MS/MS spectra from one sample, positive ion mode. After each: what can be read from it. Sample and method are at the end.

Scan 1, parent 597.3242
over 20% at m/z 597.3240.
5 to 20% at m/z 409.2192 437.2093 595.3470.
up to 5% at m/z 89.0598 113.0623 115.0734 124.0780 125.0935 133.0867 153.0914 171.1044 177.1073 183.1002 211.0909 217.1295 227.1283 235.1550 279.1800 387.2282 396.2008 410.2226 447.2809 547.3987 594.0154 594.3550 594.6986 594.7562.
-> Composition C29H50NaO11+; not identified further. A better scan would help confirm this. Retention time: 5.0 min.

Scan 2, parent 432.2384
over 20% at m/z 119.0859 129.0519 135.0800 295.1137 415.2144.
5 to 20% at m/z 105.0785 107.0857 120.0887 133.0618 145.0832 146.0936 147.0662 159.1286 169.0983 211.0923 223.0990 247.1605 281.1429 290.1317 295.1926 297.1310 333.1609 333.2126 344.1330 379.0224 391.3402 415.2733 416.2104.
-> Composition C24H34NO6+; not identified further. A better scan would help confirm this. Retention time: 5.0 min.

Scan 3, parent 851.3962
over 20% at m/z 437.1930 [C24H30NaO6+] 438.1948.
5 to 20% at m/z 415.2115 [C24H31O6+] 849.4979.
up to 5% at m/z 89.0594 115.0752 119.0843 133.0827 166.0909 184.0690 250.1595 303.1149 416.2116 432.2221 433.2525 435.2778 439.2062 451.2737 727.4497 773.4826 847.4409 847.5003 848.0121 848.4481 848.5096 848.8443 849.1942 849.4343.
-> Best ion formula, uncertain: C48H60NaO12+. A better scan would help confirm this. Retention time: 5.0 min.

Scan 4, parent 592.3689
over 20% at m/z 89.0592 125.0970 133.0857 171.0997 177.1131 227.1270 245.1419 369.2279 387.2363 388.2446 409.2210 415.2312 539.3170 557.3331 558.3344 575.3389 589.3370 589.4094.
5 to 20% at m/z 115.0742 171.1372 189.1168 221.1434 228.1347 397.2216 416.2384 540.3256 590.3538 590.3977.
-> Composition C29H54NO11+; not identified further. Retention time: 5.0 min.

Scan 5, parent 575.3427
over 20% at m/z 125.0964 [C8H13O+] 171.1019 [C9H15O3+] 227.1280 [C12H19O4+] 245.1378 [C12H21O5+] 369.2274 [C20H33O6+] 387.2389 388.2439 415.2325 [C21H35O8+] 539.3202 [C29H47O9+ (2 H2O lost)] 557.3325 [C29H49O10+ (H2O lost)] 558.3381.
5 to 20% at m/z 89.0584 97.1017 [C7H13+] 133.0860 153.0918 [C9H13O2+] 172.1062 173.1141 177.1126 189.1139 228.1328 370.2302 397.2220 [C21H33O7+] 399.2392 416.2337 540.3255 555.3503.
up to 5% at m/z 537.3412 573.3278.
-> Composition C29H51O11+; not identified further. Retention time: 5.0 min.

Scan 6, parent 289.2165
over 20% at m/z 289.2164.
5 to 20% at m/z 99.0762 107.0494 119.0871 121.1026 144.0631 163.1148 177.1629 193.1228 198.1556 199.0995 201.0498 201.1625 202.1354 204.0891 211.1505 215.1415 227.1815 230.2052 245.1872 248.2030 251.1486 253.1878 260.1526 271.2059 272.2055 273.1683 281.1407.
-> Composition C19H29O2+; not identified further. Retention time: 5.0 min.

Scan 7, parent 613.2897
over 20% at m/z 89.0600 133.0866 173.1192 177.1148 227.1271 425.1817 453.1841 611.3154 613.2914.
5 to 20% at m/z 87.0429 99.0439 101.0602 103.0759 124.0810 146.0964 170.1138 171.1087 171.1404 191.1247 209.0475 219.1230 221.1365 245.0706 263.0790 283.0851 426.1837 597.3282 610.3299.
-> By mass alone: 146.0964 C10H12N+, 99.0439 C5H7O2+, 89.0600 C4H9O2+. Possible markers: 89.0600 (polyethylene glycol unit). Formula: undetermined. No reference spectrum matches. Retention time: 5.0 min.

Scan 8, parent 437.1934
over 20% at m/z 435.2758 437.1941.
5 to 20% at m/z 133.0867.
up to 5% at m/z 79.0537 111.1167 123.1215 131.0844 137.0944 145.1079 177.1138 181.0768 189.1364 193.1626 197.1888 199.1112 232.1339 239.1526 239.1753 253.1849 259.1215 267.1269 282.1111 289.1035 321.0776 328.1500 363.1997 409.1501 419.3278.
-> Best ion formula, uncertain: C24H30NaO6+. A better scan would help confirm this. Retention time: 5.0 min.
